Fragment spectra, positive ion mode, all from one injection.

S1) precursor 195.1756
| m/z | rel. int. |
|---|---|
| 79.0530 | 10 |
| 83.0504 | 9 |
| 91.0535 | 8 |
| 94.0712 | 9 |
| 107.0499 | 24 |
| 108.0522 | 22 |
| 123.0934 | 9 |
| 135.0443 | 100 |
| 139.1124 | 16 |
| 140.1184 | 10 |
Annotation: Ion formula probably C13H23O+. This scan alone may not settle the call. Much of the strong signal is not assigned to this ion. It comes off at 6.2 min.

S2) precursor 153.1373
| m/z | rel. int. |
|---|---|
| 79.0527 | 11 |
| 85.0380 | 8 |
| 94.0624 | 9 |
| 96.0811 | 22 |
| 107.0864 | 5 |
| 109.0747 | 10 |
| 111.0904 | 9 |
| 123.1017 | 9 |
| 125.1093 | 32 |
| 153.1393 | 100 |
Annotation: Losses from the precursor: C3H6 to 111.0904. Low-mass fragments fit 96.0811 C6H10N+. No formula scored well. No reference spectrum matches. It comes off at 6.3 min.

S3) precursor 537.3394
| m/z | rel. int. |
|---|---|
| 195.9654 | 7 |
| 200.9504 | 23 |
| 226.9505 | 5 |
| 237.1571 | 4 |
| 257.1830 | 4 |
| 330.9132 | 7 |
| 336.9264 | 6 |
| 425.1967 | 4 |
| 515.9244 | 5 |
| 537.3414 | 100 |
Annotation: Ion formula probably C28H50NaO8+. This scan alone may not settle the call. It comes off at 6.4 min.

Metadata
MS platform: maXis
Study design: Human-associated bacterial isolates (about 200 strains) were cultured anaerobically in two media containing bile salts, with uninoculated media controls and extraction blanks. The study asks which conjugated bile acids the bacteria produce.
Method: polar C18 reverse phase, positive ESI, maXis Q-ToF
Run type: blank
Data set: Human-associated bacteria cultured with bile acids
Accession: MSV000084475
